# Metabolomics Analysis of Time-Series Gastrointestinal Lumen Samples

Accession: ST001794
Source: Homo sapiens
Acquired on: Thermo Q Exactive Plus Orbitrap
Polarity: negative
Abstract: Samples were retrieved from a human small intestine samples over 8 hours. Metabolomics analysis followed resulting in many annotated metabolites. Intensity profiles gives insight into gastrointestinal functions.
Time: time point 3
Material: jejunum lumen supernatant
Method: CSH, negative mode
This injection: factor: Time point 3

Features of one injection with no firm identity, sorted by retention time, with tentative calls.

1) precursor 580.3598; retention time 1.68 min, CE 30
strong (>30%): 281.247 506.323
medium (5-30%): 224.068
A weak lead: LPC 18:1, C26H52NO7P, [M+CH3COO]-. (p = 0.57)

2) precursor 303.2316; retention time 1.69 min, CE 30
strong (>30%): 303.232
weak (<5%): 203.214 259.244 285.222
The ion is C20H31O2-. A better scan would help confirm this.

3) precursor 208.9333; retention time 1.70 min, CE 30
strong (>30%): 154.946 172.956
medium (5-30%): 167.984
The ion is C7H4Cl3O-. A better scan would help confirm this. (p = 0.94)

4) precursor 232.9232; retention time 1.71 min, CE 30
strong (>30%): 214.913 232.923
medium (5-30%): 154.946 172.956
Likely inorganic or metal-containing ion. (p = 0.80)

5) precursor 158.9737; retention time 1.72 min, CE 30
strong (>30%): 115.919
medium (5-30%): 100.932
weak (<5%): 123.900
Likely inorganic or metal-containing ion. (p = 0.80)

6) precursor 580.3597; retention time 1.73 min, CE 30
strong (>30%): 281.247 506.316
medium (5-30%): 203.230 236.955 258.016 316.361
Fragments: 281.247 C18H33O2-, 258.016 C9H9NO6P-. A weak lead: LPC 18:1, C26H52NO7P, [M+CH3COO]-. (p = 0.51)

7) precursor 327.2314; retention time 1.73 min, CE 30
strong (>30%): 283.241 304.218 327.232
Likely formula C22H32O2 ([M-H]-, ion C22H31O2-). Likely class: Fatty Acyls. A better scan would help confirm this. (p = 0.92)

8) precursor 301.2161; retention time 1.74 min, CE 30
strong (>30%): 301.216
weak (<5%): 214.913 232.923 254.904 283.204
Tentative composition C20H29O2-. A better scan would help confirm this.

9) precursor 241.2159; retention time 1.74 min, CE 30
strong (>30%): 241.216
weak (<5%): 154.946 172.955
Tentative composition C15H29O2-. A better scan would help confirm this.

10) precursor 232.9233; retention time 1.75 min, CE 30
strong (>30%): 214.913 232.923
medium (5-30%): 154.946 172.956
Likely inorganic or metal-containing ion. (p = 0.80)

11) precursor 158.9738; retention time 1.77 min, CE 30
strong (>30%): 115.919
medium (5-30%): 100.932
Likely inorganic or metal-containing ion. (p = 0.80)

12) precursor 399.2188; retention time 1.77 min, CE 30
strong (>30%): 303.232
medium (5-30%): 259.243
Tentative formulas, best first: C21H35O5S- 0.45.

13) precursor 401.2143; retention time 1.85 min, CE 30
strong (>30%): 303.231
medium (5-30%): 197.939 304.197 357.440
Tentative composition C24H33O3S-. (p = 0.52).
Structure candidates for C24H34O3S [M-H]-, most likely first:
- Spiroxasone, CC(=O)SC1CC2=CC(=O)CCC2(C)C2CCC3(C)C(CCC34CCCO4)C12, p=0.14
- not listed, p=0.86

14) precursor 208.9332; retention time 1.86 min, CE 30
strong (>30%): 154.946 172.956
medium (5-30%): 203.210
Likely formula C7H5Cl3O ([M-H]-, ion C7H4Cl3O-). A better scan would help confirm this. (p = 0.78)

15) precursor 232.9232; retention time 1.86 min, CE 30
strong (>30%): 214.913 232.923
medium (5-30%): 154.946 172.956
Likely inorganic or metal-containing ion. (p = 0.80)
